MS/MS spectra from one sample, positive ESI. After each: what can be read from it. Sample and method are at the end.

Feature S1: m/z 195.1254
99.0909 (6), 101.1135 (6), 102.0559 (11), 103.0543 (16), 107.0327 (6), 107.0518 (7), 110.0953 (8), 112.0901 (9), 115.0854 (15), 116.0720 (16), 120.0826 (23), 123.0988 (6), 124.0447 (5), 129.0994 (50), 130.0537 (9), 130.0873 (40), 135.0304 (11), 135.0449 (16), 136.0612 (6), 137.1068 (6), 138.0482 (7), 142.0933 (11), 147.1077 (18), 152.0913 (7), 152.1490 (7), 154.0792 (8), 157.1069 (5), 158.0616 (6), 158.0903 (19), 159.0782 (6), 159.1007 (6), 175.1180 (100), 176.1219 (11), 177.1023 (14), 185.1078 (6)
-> Neutral losses: HF to 175.1180. Fragments with one fitting formula: 130.0873 C6H12NO2+. tR 219 s.

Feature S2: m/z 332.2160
101.0708 (19, C4H9N2O+), 110.0950 (8, C7H12N+), 112.0763 (4), 112.1129 (6, C7H14N+), 128.0885 (4), 128.1091 (19), 129.1021 (7, C6H13N2O+), 130.0874 (4), 147.0451 (5), 155.1197 (9), 173.0661 (4), 173.1293 (100, C8H17N2O2+), 174.0933 (4), 174.1316 (9), 175.1353 (4), 187.1450 (9, C9H19N2O2+), 193.0427 (4), 201.1213 (6, C9H17N2O3+), 219.0737 (3), 226.0583 (4), 231.1766 (6)
-> Best ion formula, uncertain: C15H30N3O5+. A better scan would help confirm this. Estimated probability 0.68. tR 188 s.
Possible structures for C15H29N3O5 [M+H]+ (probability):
- 10% Ser-Leu-Leu, CC(C)CC(NC(=O)C(CC(C)C)NC(=O)C(N)CO)C(=O)O
- 8% Ser-Ile-Ile, CCC(C)C(NC(=O)C(NC(=O)C(N)CO)C(C)CC)C(=O)O
- 7% Thr-Val-Leu, CC(C)CC(NC(=O)C(NC(=O)C(N)C(C)O)C(C)C)C(=O)O
- 5% Ser-Leu-Ile, CCC(C)C(NC(=O)C(CC(C)C)NC(=O)C(N)CO)C(=O)O
- 3% Ser-Ile-Leu, CCC(C)C(NC(=O)C(N)CO)C(=O)NC(CC(C)C)C(=O)O
- 67% something else

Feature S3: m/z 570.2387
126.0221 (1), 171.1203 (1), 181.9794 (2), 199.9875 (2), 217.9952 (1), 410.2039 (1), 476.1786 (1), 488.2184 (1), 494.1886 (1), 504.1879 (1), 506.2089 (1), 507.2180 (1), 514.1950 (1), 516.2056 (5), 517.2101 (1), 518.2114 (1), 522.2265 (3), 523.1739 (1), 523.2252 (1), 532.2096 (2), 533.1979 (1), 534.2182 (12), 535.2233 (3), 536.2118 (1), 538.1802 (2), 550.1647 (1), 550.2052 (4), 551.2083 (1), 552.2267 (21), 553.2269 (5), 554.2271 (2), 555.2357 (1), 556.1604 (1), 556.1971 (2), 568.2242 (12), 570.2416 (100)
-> Neutral losses: H2O to 552.2267, 2 H2O to 534.2182, 3 H2O to 516.2056. tR 212 s.

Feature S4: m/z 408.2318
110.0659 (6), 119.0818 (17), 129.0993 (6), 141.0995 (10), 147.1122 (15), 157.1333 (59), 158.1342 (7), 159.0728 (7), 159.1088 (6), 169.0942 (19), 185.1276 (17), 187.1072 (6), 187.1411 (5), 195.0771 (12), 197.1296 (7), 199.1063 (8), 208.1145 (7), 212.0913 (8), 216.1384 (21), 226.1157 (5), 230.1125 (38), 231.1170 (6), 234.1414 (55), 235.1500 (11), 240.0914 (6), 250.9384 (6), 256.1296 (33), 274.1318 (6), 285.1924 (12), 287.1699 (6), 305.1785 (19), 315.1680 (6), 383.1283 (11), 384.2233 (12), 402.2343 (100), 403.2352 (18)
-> Best ion formula, uncertain: C20H35NNaO6+. Another ion of the same compound would help confirm this. Much of the strong signal is not assigned to this ion. tR 215 s.

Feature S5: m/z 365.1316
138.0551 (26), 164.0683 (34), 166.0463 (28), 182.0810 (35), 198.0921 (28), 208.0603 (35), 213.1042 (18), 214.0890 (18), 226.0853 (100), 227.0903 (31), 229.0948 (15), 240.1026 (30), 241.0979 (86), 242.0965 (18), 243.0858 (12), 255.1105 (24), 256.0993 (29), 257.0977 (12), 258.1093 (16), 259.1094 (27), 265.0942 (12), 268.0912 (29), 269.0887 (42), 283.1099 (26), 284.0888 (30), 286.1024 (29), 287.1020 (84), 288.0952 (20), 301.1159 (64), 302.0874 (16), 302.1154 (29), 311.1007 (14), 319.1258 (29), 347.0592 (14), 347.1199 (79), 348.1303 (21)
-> Probably not a sample metabolite as such: calcium adduct ion, CaC17H27NO3S+. Estimated probability 0.51. tR 167 s.

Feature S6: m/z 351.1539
147.0461 (12), 180.0632 (19, C9H10NO3+), 186.0898 (10, C12H12NO+), 199.1193 (5), 200.1062 (7, C13H14NO+), 210.0878 (7), 212.1064 (7, C14H14NO+), 213.1014 (13, C13H13N2O+), 214.0877 (8), 214.1072 (13, C10H16NO4+), 227.0817 (10), 227.1153 (27, C14H15N2O+), 228.1031 (35, C14H14NO2+), 229.0888 (7), 229.1076 (7), 238.0875 (10, C15H12NO2+), 239.0733 (10), 240.0892 (29), 241.0958 (43, C14H13N2O2+), 242.1037 (20), 255.1126 (77, C15H15N2O2+), 256.0956 (100, C15H14NO3+), 257.1054 (15), 268.0854 (8), 273.1253 (19), 274.1078 (6, C15H16NO4+), 283.1054 (25, C16H15N2O3+), 284.0891 (43, C16H14NO4+), 285.0938 (8), 286.0991 (9), 287.1381 (30, C16H19N2O3+), 288.1387 (5), 301.1167 (15, C16H17N2O4+), 302.1084 (16), 303.1251 (5), 315.1321 (5, C17H19N2O4+)
-> Best ion formula, uncertain: C17H23N2O6+. Estimated probability 0.54. tR 197 s.

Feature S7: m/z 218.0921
103.0380 (4), 103.0566 (16), 107.0177 (4), 107.0475 (49), 108.0528 (4), 119.0446 (6), 120.0824 (20), 121.0635 (16, C8H9O+), 128.0498 (5, C9H6N+), 130.0362 (4), 130.0654 (7, C9H8N+), 131.0132 (4), 131.0484 (16, C9H7O+), 131.0747 (9), 132.0458 (5), 133.0527 (80), 134.0559 (7), 144.0817 (62, C10H10N+), 145.0801 (8), 146.0595 (68, C9H8NO+), 147.0621 (12), 148.0399 (6, C8H6NO2+), 148.0774 (100), 149.0788 (21), 171.0957 (6), 173.0710 (5, C10H9N2O+), 175.0769 (10), 186.0627 (6), 190.0959 (12, C10H12N3O+), 191.0721 (4), 191.1025 (6), 202.0665 (5), 203.0678 (51), 204.0699 (11), 216.1141 (4), 218.0910 (98, C11H12N3O2+ precursor)
-> C11H12N3O2+; most likely C11H11N3O2 as [M+H]+. No structure assigned. Estimated probability 0.75. tR 151 s.
Possible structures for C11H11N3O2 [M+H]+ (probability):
- 38% CN1C(=N)NC(=O)C1=Cc1ccc(O)cc1
- 62% something else

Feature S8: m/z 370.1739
106.0266 (17), 107.0452 (5, C2H7N2O3+), 111.0446 (12, C6H7O2+), 116.0743 (4), 119.0567 (3), 120.0858 (4), 121.0031 (9), 121.0277 (100, C7H5O2+), 124.0388 (13, C6H6NO2+), 129.1042 (5), 135.0457 (10), 138.0873 (4, C3H12N3O3+), 139.0568 (4), 147.0430 (4, C9H7O2+), 164.0703 (5, C9H10NO2+), 175.0465 (5), 175.0860 (83, C10H11N2O+), 176.0654 (6, C5H10N3O4+), 176.0837 (6), 184.0969 (4, C9H14NO3+), 189.1014 (84, C11H13N2O+), 190.0835 (21), 196.0756 (4), 202.1214 (16, C13H16NO+), 203.1040 (4), 207.1071 (5), 215.1401 (5, C10H19N2O3+), 217.1071 (4), 220.1076 (12, C11H14N3O2+), 221.0922 (5, C11H13N2O3+), 234.1317 (5), 235.0806 (5), 235.1079 (6, C12H15N2O3+), 236.0887 (4), 238.1176 (4, C11H16N3O3+), 252.1348 (10)
-> C20H24N3O4+; most likely C20H23N3O4 as [M+H]+. No structure assigned. A better scan would help confirm this. Estimated probability 0.82. tR 192 s.

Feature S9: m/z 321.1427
120.0809 (10, C8H10N+), 122.0584 (7, C7H8NO+), 162.0973 (7), 164.0694 (27, C9H10NO2+), 189.1071 (7), 190.0907 (9), 201.0730 (10), 201.0949 (10), 201.1395 (8, C13H17N2+), 202.1219 (12, C13H16NO+), 203.0938 (8), 212.1024 (8), 213.1002 (11, C13H13N2O+), 214.1164 (14), 216.1018 (12, C13H14NO2+), 226.0850 (7, C14H12NO2+), 227.0735 (11), 228.0939 (10), 229.1331 (43, C14H17N2O+), 230.1209 (19), 240.0931 (15), 241.0738 (9), 241.0973 (10, C14H13N2O2+), 242.1082 (10), 243.1127 (7, C14H15N2O2+), 255.1063 (8), 256.0904 (10), 257.1280 (100, C15H17N2O2+), 258.1121 (100, C15H16NO3+), 259.1184 (15), 283.1005 (8), 285.1172 (9), 286.0930 (10), 303.1255 (8), 304.0921 (12), 304.1184 (21, C16H18NO5+)
-> C16H21N2O5+; most likely C16H20N2O5 as [M+H]+. No structure assigned. Estimated probability 0.76. tR 211 s.

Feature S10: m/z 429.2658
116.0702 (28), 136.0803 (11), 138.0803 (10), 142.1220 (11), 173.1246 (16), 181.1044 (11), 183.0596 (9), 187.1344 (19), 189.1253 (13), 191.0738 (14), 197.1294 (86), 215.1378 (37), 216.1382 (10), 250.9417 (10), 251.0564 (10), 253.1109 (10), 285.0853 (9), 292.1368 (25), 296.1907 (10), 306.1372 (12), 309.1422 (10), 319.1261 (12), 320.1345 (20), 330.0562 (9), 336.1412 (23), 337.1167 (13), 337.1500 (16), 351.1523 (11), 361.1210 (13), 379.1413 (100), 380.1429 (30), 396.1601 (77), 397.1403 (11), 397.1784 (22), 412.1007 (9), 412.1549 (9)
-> Best ion formula, uncertain: C20H37N4O6+. A better scan would help confirm this. Much of the strong signal is not assigned to this ion. tR 212 s.

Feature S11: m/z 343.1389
106.0307 (17), 123.0523 (3), 124.0377 (28), 175.0861 (100, C10H11N2O+), 176.0918 (12), 187.1037 (3), 203.0990 (4), 327.0813 (4)
-> [M+H]+ of C17H18N4O4; a weak lead is 2,5-bis(pyridine-3-carbonylamino)pentanoic acid, O=C(NCCCC(NC(=O)c1cccnc1)C(=O)O)c1cccnc1 or something close to it. Estimated probability 0.52. tR 162 s.
Possible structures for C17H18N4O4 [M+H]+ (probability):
- 42% 2,5-bis(pyridine-3-carbonylamino)pentanoic acid, O=C(NCCCC(NC(=O)c1cccnc1)C(=O)O)c1cccnc1
- 58% something else

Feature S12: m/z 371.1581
110.0717 (4), 121.0280 (100, C7H5O2+), 122.0310 (6), 129.1030 (5, C6H13N2O+), 138.0528 (3), 143.1198 (4), 169.0960 (3), 188.1055 (14, C12H14NO+), 189.1006 (12, C11H13N2O+), 190.0838 (5), 197.1291 (3), 211.1184 (5), 215.1356 (6), 217.0939 (18), 235.1086 (13, C12H15N2O3+), 236.0908 (6, C12H14NO4+), 242.1519 (4), 253.1122 (5), 259.1039 (4), 271.9327 (4)
-> Best ion formula, uncertain: C20H23N2O5+. Estimated probability 0.52. tR 216 s.

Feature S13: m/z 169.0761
115.0545 (15, C9H7+), 116.0595 (2), 140.0494 (1, C10H6N+), 142.0656 (5, C10H8N+), 169.0757 (100, C11H9N2+ precursor)
-> Tentatively Norharman, c1ccc2c(c1)[nH]c1cnccc12 (C11H8N2, [M+H]+). Estimated probability 0.53. tR 225 s.
Possible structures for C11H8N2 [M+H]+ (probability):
- 53% Norharman, c1ccc2c(c1)[nH]c1cnccc12
- 4% 5-Carboline, c1ccc2c(c1)[nH]c1ccncc12
- 43% something else

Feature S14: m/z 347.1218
120.0465 (15), 138.0560 (30), 147.0423 (17, C9H7O2+), 164.0726 (33), 166.0504 (21, C8H8NO3+), 182.0812 (14, C9H12NO3+), 187.1060 (18), 198.0896 (26, C13H12NO+), 208.0586 (56, C10H10NO4+), 213.0703 (12), 214.0901 (15), 226.0825 (48), 227.0831 (26), 228.0903 (22), 229.1043 (12), 240.0975 (27), 241.0970 (100, C14H13N2O2+), 242.0803 (28, C14H12NO3+), 242.1041 (17), 255.1142 (11, C15H15N2O2+), 256.0970 (22, C15H14NO3+), 257.0933 (12, C14H13N2O3+), 258.1160 (14), 259.1062 (30, C14H15N2O3+), 260.1039 (21), 267.1188 (14), 268.0926 (24), 269.0928 (21, C15H13N2O3+), 283.1060 (18, C16H15N2O3+), 284.0965 (19), 286.1051 (15, C16H16NO4+), 287.0955 (33), 301.1179 (42, C16H17N2O4+), 311.0994 (11, C17H15N2O4+), 319.1385 (19), 347.1255 (45, C17H19N2O6+ precursor)
-> C17H19N2O6+; most likely C17H18N2O6 as [M+H]+. No structure assigned. Estimated probability 0.73. tR 164 s.

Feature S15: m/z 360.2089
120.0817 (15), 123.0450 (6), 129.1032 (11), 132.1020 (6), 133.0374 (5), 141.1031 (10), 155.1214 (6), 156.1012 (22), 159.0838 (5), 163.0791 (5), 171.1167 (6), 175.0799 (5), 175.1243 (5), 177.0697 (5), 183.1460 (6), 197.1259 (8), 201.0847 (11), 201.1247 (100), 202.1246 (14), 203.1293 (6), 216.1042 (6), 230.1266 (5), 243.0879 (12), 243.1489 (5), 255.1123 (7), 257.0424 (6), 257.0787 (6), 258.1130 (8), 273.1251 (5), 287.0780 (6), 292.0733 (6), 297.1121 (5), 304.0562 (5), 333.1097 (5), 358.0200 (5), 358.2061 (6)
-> Best ion formula, uncertain: C16H30N3O6+. A better scan would help confirm this. tR 204 s.

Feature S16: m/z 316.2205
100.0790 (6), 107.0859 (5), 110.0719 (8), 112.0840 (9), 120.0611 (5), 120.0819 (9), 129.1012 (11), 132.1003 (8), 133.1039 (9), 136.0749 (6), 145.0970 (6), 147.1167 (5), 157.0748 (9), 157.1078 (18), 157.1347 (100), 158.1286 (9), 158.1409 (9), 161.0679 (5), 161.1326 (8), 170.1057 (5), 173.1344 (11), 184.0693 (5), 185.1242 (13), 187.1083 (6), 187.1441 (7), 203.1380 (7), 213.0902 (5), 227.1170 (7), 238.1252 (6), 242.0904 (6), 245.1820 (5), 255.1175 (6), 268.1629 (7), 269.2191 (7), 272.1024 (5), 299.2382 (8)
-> Fragments with one fitting formula: 107.0859 C8H11+. tR 225 s.

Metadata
Source given for the study: animalia
Instrument: maXis
Preparation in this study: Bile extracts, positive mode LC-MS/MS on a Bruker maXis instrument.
Method: positive mode LC-MS/MS, maXis
Material: bile
Study: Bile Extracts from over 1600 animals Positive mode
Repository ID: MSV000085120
